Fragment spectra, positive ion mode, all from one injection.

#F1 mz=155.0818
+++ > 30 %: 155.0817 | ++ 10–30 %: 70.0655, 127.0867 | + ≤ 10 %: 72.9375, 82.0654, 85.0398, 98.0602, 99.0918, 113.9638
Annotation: [M+H]+ of C7H10N2O2; probably Cyclo-prolylglycine, O=C1NCC(=O)N2CCCC12 or a near isomer. Class: Carboxylic acids and derivatives. Estimated probability 0.83. RT 73 s.
Ranked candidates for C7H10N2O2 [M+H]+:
  Cyclo-prolylglycine, O=C1NCC(=O)N2CCCC12: 0.83
  not listed: 0.17
Peaks:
  155.0817: C7H11N2O2+ (precursor)
  127.0867: C6H11N2O+ (loss of CO)
  99.0918: C5H11N2+ (loss of C2O2)
  98.0602: C5H8NO+ (loss of C2H3NO)
  82.0654: C5H8N+ (loss of C2H3NO2)
  70.0655: C4H8N+ (loss of C3H3NO2)

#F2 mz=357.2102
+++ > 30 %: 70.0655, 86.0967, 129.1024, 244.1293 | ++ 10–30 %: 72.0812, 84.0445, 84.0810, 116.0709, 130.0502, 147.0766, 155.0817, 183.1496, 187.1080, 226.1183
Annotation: Low-mass fragments fit 155.0817 C7H11N2O2+, 147.0766 C5H11N2O3+, 130.0502 C5H8NO3+, 129.1024 C6H13N2O+, 116.0709 C5H10NO2+, 86.0967 C5H12N+, 84.0810 C5H10N+, 84.0445 C4H6NO+, 72.0812 C4H10N+, 70.0655 C4H8N+. Formula: undetermined. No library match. RT 78 s.

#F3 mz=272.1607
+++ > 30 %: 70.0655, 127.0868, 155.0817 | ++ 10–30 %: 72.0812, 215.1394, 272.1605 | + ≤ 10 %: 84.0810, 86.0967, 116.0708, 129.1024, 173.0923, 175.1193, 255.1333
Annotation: Tentatively Gly-Pro-Val, CC(C)C(NC(=O)C1CCCN1C(=O)CN)C(=O)O or a related isomer (C12H21N3O4, [M+H]+). Class: Polypeptides. Estimated probability 0.68. RT 87 s.
Ranked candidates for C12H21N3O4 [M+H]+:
  Gly-Pro-Val, CC(C)C(NC(=O)C1CCCN1C(=O)CN)C(=O)O: 0.68
  not listed: 0.32
Peaks:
  272.1605: C12H22N3O4+ (precursor)
  215.1394: C10H19N2O3+ (loss of C2H3NO)
  173.0923: C7H13N2O3+ (loss of C5H9NO)
  155.0817: C7H11N2O2+ (loss of C5H11NO2)
  129.1024: C6H13N2O+ (loss of C6H9NO3)
  127.0868: C6H11N2O+ (loss of C6H11NO3)
  116.0708: C5H10NO2+ (loss of C7H12N2O2)
  86.0967: C5H12N+ (loss of C7H10N2O4)
  84.0810: C5H10N+ (loss of C7H12N2O4)
  72.0812: C4H10N+
  70.0655: C4H8N+

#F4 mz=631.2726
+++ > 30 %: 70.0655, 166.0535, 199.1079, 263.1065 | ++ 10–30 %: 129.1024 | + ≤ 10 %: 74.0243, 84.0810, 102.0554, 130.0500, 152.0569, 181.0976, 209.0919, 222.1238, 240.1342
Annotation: Low-mass fragments fit 130.0500 C5H8NO3+, 129.1024 C6H13N2O+, 84.0810 C5H10N+, 70.0655 C4H8N+. Formula: undetermined. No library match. RT 87 s.

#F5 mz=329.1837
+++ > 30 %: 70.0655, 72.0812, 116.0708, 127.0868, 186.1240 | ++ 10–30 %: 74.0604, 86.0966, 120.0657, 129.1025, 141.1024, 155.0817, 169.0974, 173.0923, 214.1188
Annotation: Low-mass fragments fit 173.0923 C7H13N2O3+, 169.0974 C8H13N2O2+, 155.0817 C7H11N2O2+, 141.1024 C7H13N2O+, 129.1025 C6H13N2O+, 127.0868 C6H11N2O+, 120.0657 C4H10NO3+, 116.0708 C5H10NO2+, 86.0966 C5H12N+, 74.0604 C3H8NO+, 72.0812 C4H10N+, 70.0655 C4H8N+. Formula: undetermined. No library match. RT 89 s.

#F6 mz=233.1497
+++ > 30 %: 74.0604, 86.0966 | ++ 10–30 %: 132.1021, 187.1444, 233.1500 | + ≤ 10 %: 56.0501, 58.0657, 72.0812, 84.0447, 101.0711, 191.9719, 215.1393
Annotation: C10H21N2O4+; most likely C10H20N2O4 as [M+H]+. No structure assigned. Class: Carboxylic acids and derivatives. Estimated probability 0.99. RT 90 s.
Ranked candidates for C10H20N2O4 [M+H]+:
  Threonylleucine, CC(C)CC(NC(=O)C(N)C(C)O)C(=O)O: 0.30
  Thr-Ile, CCC(C)C(NC(=O)C(N)C(C)O)C(=O)O: 0.10
  not listed: 0.60
Peaks:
  233.1500: C10H21N2O4+ (precursor)
  215.1393: C10H19N2O3+ (loss of H2O)
  187.1444: C9H19N2O2+ (loss of CH2O2)
  132.1021: C6H14NO2+ (loss of C4H7NO2)
  101.0711: C4H9N2O+ (loss of C6H12O3)
  86.0966: C5H12N+ (loss of C5H9NO4)
  74.0604: C3H8NO+ (loss of C7H13NO3)
  56.0501: C3H6N+ (loss of C7H15NO4)

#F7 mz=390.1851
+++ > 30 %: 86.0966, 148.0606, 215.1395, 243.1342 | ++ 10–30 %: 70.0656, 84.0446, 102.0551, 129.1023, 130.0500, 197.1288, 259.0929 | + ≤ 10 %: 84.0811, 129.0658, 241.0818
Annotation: Low-mass fragments fit 148.0606 C5H10NO4+, 130.0500 C5H8NO3+, 129.1023 C6H13N2O+, 129.0658 C5H9N2O2+, 102.0551 C4H8NO2+, 86.0966 C5H12N+, 84.0811 C5H10N+, 84.0446 C4H6NO+, 70.0656 C4H8N+. Formula: undetermined. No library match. RT 90 s.

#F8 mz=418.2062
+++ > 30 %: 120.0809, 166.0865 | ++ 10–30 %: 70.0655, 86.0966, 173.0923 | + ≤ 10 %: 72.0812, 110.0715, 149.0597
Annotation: Low-mass fragments fit 173.0923 C7H13N2O3+, 120.0809 C8H10N+, 86.0966 C5H12N+, 70.0655 C4H8N+. Formula: undetermined. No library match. RT 90 s.

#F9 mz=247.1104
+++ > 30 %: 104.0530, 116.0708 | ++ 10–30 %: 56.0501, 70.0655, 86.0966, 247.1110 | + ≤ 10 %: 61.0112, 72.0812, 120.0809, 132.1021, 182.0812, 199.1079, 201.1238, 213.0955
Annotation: [M+H]+ of C10H18N2O3S; probably Methionylproline, CSCCC(N)C(=O)N1CCCC1C(=O)O or a near isomer. Class: Carboxylic acids and derivatives. Estimated probability 0.75. RT 91 s.
Ranked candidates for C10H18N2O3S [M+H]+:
  Methionylproline, CSCCC(N)C(=O)N1CCCC1C(=O)O: 0.75
  not listed: 0.25
Peaks:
  247.1110: C10H19N2O3S+ (precursor)
  201.1238: C9H17N2O3+ (loss of CH2S)
  199.1079: C9H15N2O3+ (loss of CH4S)
  132.1021: C6H14NO2+ (loss of C4H5NOS)
  116.0708: C5H10NO2+ (loss of C5H9NOS)
  104.0530: C4H10NS+ (loss of C6H9NO3)
  86.0966: C5H12N+ (loss of C5H7NO3S)
  70.0655: C4H8N+ (loss of C6H11NO3S)
  61.0112: C2H5S+ (loss of C8H14N2O3)
  56.0501: C3H6N+ (loss of C7H13NO3S)

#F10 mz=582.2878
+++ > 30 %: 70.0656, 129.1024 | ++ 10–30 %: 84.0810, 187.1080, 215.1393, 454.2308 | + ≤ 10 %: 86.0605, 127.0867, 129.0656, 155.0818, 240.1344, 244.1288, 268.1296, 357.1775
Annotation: Tentative composition C25H40N7O9+. Estimated probability 0.61. RT 93 s.
Peaks:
  454.2308: C20H32N5O7+ (loss of C5H8N2O2)
  357.1775: C15H25N4O6+
  268.1296: C12H18N3O4+
  244.1288: C10H18N3O4+
  240.1344: C11H18N3O3+
  215.1393: C10H19N2O3+
  187.1080: C8H15N2O3+
  155.0818: C7H11N2O2+
  129.1024: C6H13N2O+
  129.0656: C5H9N2O2+
  127.0867: C6H11N2O+
  86.0605: C4H8NO+
  84.0810: C5H10N+
  70.0656: C4H8N+

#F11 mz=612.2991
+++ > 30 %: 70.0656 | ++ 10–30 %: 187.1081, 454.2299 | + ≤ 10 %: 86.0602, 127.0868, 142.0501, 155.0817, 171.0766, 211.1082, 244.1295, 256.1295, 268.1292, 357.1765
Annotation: C26H42N7O10+; most likely C26H41N7O10 as [M+H]+. No structure assigned. Class: Polypeptides. Estimated probability 0.82. RT 93 s.
Peaks:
  454.2299: C20H32N5O7+ (loss of C6H10N2O3)
  268.1292: C12H18N3O4+
  256.1295: C11H18N3O4+
  211.1082: C10H15N2O3+
  187.1081: C8H15N2O3+
  155.0817: C7H11N2O2+
  127.0868: C6H11N2O+
  86.0602: C4H8NO+
  70.0656: C4H8N+

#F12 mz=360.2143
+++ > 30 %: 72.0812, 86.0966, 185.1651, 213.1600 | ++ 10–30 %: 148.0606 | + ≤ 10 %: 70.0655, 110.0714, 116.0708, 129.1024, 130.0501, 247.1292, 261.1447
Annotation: Tentatively Ile-Val-Glu, CCC(C)C(N)C(=O)NC(C(=O)NC(CCC(=O)O)C(=O)O)C(C)C or a related isomer (C16H29N3O6, [M+H]+). Class: Polypeptides. Estimated probability 0.51. RT 95 s.
Ranked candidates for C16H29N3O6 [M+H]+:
  Leu-Val-Glu, CC(C)CC(N)C(=O)NC(C(=O)NC(CCC(=O)O)C(=O)O)C(C)C: 0.18
  Ile-Val-Glu, CCC(C)C(N)C(=O)NC(C(=O)NC(CCC(=O)O)C(=O)O)C(C)C: 0.09
  Val-Leu-Glu, CC(C)CC(NC(=O)C(N)C(C)C)C(=O)NC(CCC(=O)O)C(=O)O: 0.04
  not listed: 0.69
Peaks:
  247.1292: C10H19N2O5+ (loss of C6H11NO)
  213.1600: C11H21N2O2+ (loss of C5H9NO4)
  185.1651: C10H21N2O+ (loss of C6H9NO5)
  148.0606: C5H10NO4+
  129.1024: C6H13N2O+
  116.0708: C5H10NO2+
  86.0966: C5H12N+
  72.0812: C4H10N+
  70.0655: C4H8N+

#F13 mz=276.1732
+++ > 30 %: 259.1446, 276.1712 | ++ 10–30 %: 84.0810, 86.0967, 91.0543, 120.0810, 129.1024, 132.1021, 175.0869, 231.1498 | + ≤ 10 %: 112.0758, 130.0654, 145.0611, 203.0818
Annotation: Low-mass fragments fit 132.1021 C6H14NO2+, 130.0654 C9H8N+, 129.1024 C6H13N2O+, 120.0810 C8H10N+, 112.0758 C6H10NO+, 91.0543 C7H7+, 86.0967 C5H12N+, 84.0810 C5H10N+. Formula: undetermined. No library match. RT 97 s.

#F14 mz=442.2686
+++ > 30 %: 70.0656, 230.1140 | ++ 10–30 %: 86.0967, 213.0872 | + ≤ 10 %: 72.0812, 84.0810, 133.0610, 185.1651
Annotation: Tentative composition C20H36N5O6+. This scan alone may not settle the call. Estimated probability 0.55. RT 99 s.
Peaks:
  230.1140: C9H16N3O4+
  213.0872: C9H13N2O4+
  185.1651: C10H21N2O+
  133.0610: C4H9N2O3+
  86.0967: C5H12N+
  70.0656: C4H8N+

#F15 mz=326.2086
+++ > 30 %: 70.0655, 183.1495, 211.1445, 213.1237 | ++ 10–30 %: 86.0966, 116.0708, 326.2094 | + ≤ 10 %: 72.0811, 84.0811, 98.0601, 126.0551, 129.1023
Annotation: Tentatively Ile-Pro-Pro, CCC(C)C(N)C(=O)N1CCCC1C(=O)N1CCCC1C(=O)O or a related isomer (C16H27N3O4, [M+H]+). Class: Polypeptides. Estimated probability 0.57. RT 99 s.
Ranked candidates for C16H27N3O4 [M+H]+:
  Ile-Pro-Pro, CCC(C)C(N)C(=O)N1CCCC1C(=O)N1CCCC1C(=O)O: 0.57
  Leu-Pro-Pro, CC(C)CC(N)C(=O)N1CCCC1C(=O)N1CCCC1C(=O)O: 0.13
  not listed: 0.30
Peaks:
  326.2094: C16H28N3O4+ (precursor)
  213.1237: C10H17N2O3+ (loss of C6H11NO)
  211.1445: C11H19N2O2+ (loss of C5H9NO2)
  183.1495: C10H19N2O+ (loss of C6H9NO3)
  126.0551: C6H8NO2+
  116.0708: C5H10NO2+
  98.0601: C5H8NO+
  86.0966: C5H12N+
  70.0655: C4H8N+

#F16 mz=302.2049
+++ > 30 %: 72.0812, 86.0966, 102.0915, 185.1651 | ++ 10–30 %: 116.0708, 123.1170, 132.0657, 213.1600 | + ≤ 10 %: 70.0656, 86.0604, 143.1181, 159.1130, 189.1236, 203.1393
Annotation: Low-mass fragments fit 102.0915 C5H12NO+, 86.0966 C5H12N+, 72.0812 C4H10N+, 70.0656 C4H8N+. Formula: undetermined. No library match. RT 101 s.

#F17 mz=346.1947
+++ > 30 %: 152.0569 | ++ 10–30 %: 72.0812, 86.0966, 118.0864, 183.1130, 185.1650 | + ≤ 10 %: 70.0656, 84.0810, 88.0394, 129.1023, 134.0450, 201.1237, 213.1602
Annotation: Low-mass fragments fit 118.0864 C5H12NO2+, 88.0394 C3H6NO2+, 86.0966 C5H12N+, 84.0810 C5H10N+, 72.0812 C4H10N+. Formula: undetermined. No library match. RT 103 s.

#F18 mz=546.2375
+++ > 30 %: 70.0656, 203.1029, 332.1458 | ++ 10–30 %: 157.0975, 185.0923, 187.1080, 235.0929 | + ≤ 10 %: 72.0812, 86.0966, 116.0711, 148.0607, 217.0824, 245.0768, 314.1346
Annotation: Low-mass fragments fit 157.0975 C7H13N2O2+, 72.0812 C4H10N+, 70.0656 C4H8N+. Formula: undetermined. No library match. RT 106 s.

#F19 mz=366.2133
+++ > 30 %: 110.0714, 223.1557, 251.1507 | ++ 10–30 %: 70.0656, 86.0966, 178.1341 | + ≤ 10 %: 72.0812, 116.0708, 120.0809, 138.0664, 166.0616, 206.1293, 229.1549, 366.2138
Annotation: C17H28N5O4+; most likely C17H27N5O4 as [M+H]+. No structure assigned. Class: Carboxylic acids and derivatives. Estimated probability 1.00. RT 106 s.
Ranked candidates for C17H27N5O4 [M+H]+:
  CCC(C)C(NC(=O)C(N)Cc1cnc[nH]1)C(=O)N1CCCC1C(=O)O: 0.17
  CC(C)CC(NC(=O)C(N)Cc1cnc[nH]1)C(=O)N1CCCC1C(=O)O: 0.16
  not listed: 0.67
Peaks:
  366.2138: C17H28N5O4+ (precursor)
  251.1507: C12H19N4O2+ (loss of C5H9NO2)
  229.1549: C11H21N2O3+ (loss of C6H7N3O)
  223.1557: C11H19N4O+ (loss of C6H9NO3)
  206.1293: C11H16N3O+ (loss of C6H12N2O3)
  178.1341: C10H16N3+ (loss of C7H12N2O4)
  138.0664: C6H8N3O+
  120.0809: C8H10N+
  116.0708: C5H10NO2+
  110.0714: C5H8N3+
  86.0966: C5H12N+
  70.0656: C4H8N+

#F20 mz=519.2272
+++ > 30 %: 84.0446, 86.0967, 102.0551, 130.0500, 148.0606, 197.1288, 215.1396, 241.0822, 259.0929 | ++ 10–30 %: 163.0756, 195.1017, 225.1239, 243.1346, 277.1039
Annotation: Low-mass fragments fit 148.0606 C5H10NO4+, 130.0500 C5H8NO3+, 102.0551 C4H8NO2+, 86.0967 C5H12N+, 84.0446 C4H6NO+. Formula candidates: C25H35N4O6S+, score 0.16. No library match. RT 108 s.

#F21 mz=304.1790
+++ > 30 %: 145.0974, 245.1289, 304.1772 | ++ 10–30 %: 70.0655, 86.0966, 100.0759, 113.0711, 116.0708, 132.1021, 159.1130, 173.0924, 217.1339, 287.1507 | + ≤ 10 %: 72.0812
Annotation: Tentative composition C15H22N5O2+. Estimated probability 0.74. RT 108 s.
Ranked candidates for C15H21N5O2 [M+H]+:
  N=C(N)NCCCC1NC(=O)C(Cc2ccccc2)NC1=O: 0.17
  not listed: 0.83
Peaks:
  304.1772: C15H22N5O2+ (precursor)
  287.1507: C15H19N4O2+ (loss of NH3)
  245.1289: C14H17N2O2+ (loss of CH5N3)
  217.1339: C13H17N2O+ (loss of C2H5N3O)
  159.1130: C7H15N2O2+ (loss of C8H7N3)
  145.0974: C6H13N2O2+ (loss of C9H9N3)
  132.1021: C6H14NO2+ (loss of C9H8N4)
  116.0708: C5H10NO2+ (loss of C10H12N4)
  113.0711: C5H9N2O+ (loss of C10H13N3O)
  100.0759: C5H10NO+
  86.0966: C5H12N+
  72.0812: C4H10N+
  70.0655: C4H8N+

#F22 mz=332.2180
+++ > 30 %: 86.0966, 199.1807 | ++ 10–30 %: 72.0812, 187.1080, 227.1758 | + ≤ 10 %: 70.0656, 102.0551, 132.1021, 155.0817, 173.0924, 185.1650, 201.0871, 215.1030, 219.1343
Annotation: C15H30N3O5+; most likely C15H29N3O5 as [M+H]+. No structure assigned. Estimated probability 0.99. RT 110 s.
Ranked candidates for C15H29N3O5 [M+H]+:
  Ile-Ile-Ser, CCC(C)C(N)C(=O)NC(C(=O)NC(CO)C(=O)O)C(C)CC: 0.09
  Ile-Leu-Ser, CCC(C)C(N)C(=O)NC(CC(C)C)C(=O)NC(CO)C(=O)O: 0.08
  Leu-Ile-Ser, CCC(C)C(NC(=O)C(N)CC(C)C)C(=O)NC(CO)C(=O)O: 0.07
  Leu-Leu-Ser, CC(C)CC(N)C(=O)NC(CC(C)C)C(=O)NC(CO)C(=O)O: 0.05
  not listed: 0.71
Peaks:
  227.1758: C12H23N2O2+ (loss of C3H7NO3)
  219.1343: C9H19N2O4+ (loss of C6H11NO)
  201.0871: C8H13N2O4+ (loss of C7H17NO)
  199.1807: C11H23N2O+ (loss of C4H7NO4)
  187.1080: C8H15N2O3+ (loss of C7H15NO2)
  185.1650: C10H21N2O+ (loss of C5H9NO4)
  173.0924: C7H13N2O3+ (loss of C8H17NO2)
  155.0817: C7H11N2O2+ (loss of C8H19NO3)
  132.1021: C6H14NO2+
  86.0966: C5H12N+
  72.0812: C4H10N+

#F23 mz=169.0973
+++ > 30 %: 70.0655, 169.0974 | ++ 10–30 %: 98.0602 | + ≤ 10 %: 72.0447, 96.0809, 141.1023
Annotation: [M+H]+ of C8H12N2O2, probably Cyclo(-Ala-Pro), CC1N=C(O)C2CCCN2C1=O. Class: Carboxylic acids and derivatives. Estimated probability 0.71. RT 111 s.
Ranked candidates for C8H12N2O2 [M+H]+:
  Cyclo(-Ala-Pro), CC1N=C(O)C2CCCN2C1=O: 0.71
  not listed: 0.29
Peaks:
  169.0974: C8H13N2O2+ (precursor)
  141.1023: C7H13N2O+ (loss of CO)
  98.0602: C5H8NO+ (loss of C3H5NO)
  72.0447: C3H6NO+ (loss of C5H7NO)
  70.0655: C4H8N+ pyrrolinium (proline/pyrrolidine immonium)

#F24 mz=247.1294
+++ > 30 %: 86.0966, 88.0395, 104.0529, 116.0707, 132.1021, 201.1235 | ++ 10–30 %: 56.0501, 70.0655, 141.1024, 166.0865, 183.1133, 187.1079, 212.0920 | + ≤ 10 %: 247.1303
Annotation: Tentatively Asp-Ile, CCC(C)C(NC(=O)C(N)CC(=O)O)C(=O)O or a related isomer (C10H18N2O5, [M+H]+). Class: Carboxylic acids and derivatives. Estimated probability 0.63. RT 111 s.
Ranked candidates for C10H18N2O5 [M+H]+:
  Asp-Ile, CCC(C)C(NC(=O)C(N)CC(=O)O)C(=O)O: 0.63
  aspartylleucine, CC(C)CC(NC(=O)C(N)CC(=O)O)C(=O)O: 0.11
  not listed: 0.26
Peaks:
  247.1303: C10H19N2O5+ (precursor)
  212.0920: C10H14NO4+ (loss of H2O + NH3)
  201.1235: C9H17N2O3+ (loss of CH2O2)
  187.1079: C8H15N2O3+ (loss of C2H4O2)
  183.1133: C9H15N2O2+ (loss of CH2O2 + H2O)
  166.0865: C9H12NO2+ (loss of CH7NO3)
  141.1024: C7H13N2O+ (loss of C3H6O4)
  132.1021: C6H14NO2+ (loss of C4H5NO3)
  116.0707: C5H10NO2+ (loss of C5H9NO3)
  88.0395: C3H6NO2+ (loss of C7H13NO3)
  86.0966: C5H12N+ (loss of C5H7NO5)
  70.0655: C4H8N+ (loss of C6H11NO5)
  56.0501: C3H6N+ (loss of C7H13NO5)

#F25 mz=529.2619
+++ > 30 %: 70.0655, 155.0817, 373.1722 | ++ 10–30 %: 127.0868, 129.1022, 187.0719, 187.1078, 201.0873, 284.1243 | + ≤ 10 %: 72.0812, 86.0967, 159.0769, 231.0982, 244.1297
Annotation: C22H37N6O9+; most likely C22H36N6O9 as [M+H]+. No structure assigned. Estimated probability 0.89. RT 112 s.
Peaks:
  373.1722: C15H25N4O7+ (loss of C7H12N2O2)
  284.1243: C12H18N3O5+
  244.1297: C10H18N3O4+
  231.0982: C9H15N2O5+
  201.0873: C8H13N2O4+
  187.1078: C8H15N2O3+
  187.0719: C7H11N2O4+
  159.0769: C6H11N2O3+
  155.0817: C7H11N2O2+
  129.1022: C6H13N2O+
  127.0868: C6H11N2O+
  86.0967: C5H12N+
  72.0812: C4H10N+
  70.0655: C4H8N+

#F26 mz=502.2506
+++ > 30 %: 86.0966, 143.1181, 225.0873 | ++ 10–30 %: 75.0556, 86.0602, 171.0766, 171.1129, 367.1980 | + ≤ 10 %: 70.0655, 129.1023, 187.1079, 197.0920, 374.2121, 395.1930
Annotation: Tentative composition C21H36N5O9+. Estimated probability 0.53. RT 114 s.
Peaks:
  395.1930: C18H27N4O6+ (loss of C3H9NO3)
  225.0873: C10H13N2O4+
  197.0920: C9H13N2O3+
  187.1079: C8H15N2O3+
  171.1129: C8H15N2O2+
  171.0766: C7H11N2O3+
  143.1181: C7H15N2O+
  129.1023: C6H13N2O+
  86.0966: C5H12N+
  86.0602: C4H8NO+
  75.0556: C2H7N2O+
  70.0655: C4H8N+

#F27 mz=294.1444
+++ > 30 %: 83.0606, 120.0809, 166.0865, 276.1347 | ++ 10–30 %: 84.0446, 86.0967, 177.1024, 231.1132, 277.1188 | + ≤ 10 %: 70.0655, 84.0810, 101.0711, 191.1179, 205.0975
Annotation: Tentatively Gln-Phe, NC(=O)CCC(N)C(=O)NC(Cc1ccccc1)C(=O)O or a related isomer (C14H19N3O4, [M+H]+). Class: Carboxylic acids and derivatives. Estimated probability 0.67. RT 114 s.
Ranked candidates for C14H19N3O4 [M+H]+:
  Gln-Phe, NC(=O)CCC(N)C(=O)NC(Cc1ccccc1)C(=O)O: 0.67
  not listed: 0.33
Peaks:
  277.1188: C14H17N2O4+ (loss of NH3)
  276.1347: C14H18N3O3+ (loss of H2O)
  231.1132: C13H15N2O2+ (loss of CH5NO2)
  205.0975: C11H13N2O2+ (loss of C3H7NO2)
  191.1179: C11H15N2O+ (loss of C3H5NO3)
  177.1024: C10H13N2O+ (loss of C4H7NO3)
  166.0865: C9H12NO2+ (loss of C5H8N2O2)
  120.0809: C8H10N+ (loss of C6H10N2O4)
  101.0711: C4H9N2O+ (loss of C10H11NO3)
  86.0967: C5H12N+
  84.0810: C5H10N+
  84.0446: C4H6NO+
  83.0606: C4H7N2+
  70.0655: C4H8N+

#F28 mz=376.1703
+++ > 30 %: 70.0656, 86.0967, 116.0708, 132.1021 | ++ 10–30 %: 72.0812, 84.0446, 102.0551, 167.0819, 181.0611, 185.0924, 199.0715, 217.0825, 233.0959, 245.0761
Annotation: Tentatively Glu-Asp-Ile, CCC(C)C(NC(=O)C(CC(=O)O)NC(=O)C(N)CCC(=O)O)C(=O)O or a related isomer (C15H25N3O8, [M+H]+). Class: Polypeptides. Estimated probability 0.51. RT 116 s.
Ranked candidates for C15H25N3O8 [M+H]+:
  Glu-Asp-Ile, CCC(C)C(NC(=O)C(CC(=O)O)NC(=O)C(N)CCC(=O)O)C(=O)O: 0.27
  Glu-Asp-Leu, CC(C)CC(NC(=O)C(CC(=O)O)NC(=O)C(N)CCC(=O)O)C(=O)O: 0.08
  not listed: 0.65
Peaks:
  217.0825: C8H13N2O5+ (loss of C7H13NO3)
  199.0715: C8H11N2O4+ (loss of C7H15NO4)
  185.0924: C8H13N2O3+ (loss of C7H13NO5)
  181.0611: C8H9N2O3+ (loss of C7H17NO5)
  167.0819: C8H11N2O2+
  132.1021: C6H14NO2+
  116.0708: C5H10NO2+
  102.0551: C4H8NO2+
  86.0967: C5H12N+
  84.0446: C4H6NO+
  72.0812: C4H10N+
  70.0656: C4H8N+

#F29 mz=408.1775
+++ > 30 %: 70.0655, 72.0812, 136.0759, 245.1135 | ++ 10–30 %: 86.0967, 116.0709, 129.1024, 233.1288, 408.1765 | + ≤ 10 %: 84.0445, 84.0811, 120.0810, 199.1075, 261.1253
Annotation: [M+H]+ of C19H25N3O7; probably Tyr-Pro-Glu, NC(Cc1ccc(O)cc1)C(=O)N1CCCC1C(=O)NC(CCC(=O)O)C(=O)O or a near isomer. Class: Polypeptides. Estimated probability 0.75. RT 117 s.
Ranked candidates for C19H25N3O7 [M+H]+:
  Tyr-Pro-Glu, NC(Cc1ccc(O)cc1)C(=O)N1CCCC1C(=O)NC(CCC(=O)O)C(=O)O: 0.75
  not listed: 0.25
Peaks:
  408.1765: C19H26N3O7+ (precursor)
  245.1135: C10H17N2O5+ (loss of C9H9NO2)
  233.1288: C13H17N2O2+ (loss of C6H9NO5)
  199.1075: C9H15N2O3+
  136.0759: C8H10NO+
  129.1024: C6H13N2O+
  120.0810: C8H10N+
  116.0709: C5H10NO2+
  86.0967: C5H12N+
  84.0811: C5H10N+
  84.0445: C4H6NO+
  72.0812: C4H10N+
  70.0655: C4H8N+

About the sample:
Species: Bacteroides thetaiotaomicron
Acquired on: Q Exactive
This injection: medium: PSB; extract: C18 SPE, methanol-water (1:1); method: C18 reverse phase, positive mode, Q Exactive; treatment: Lettuce extract; time: 0 h; strain: VPI-5482
Project: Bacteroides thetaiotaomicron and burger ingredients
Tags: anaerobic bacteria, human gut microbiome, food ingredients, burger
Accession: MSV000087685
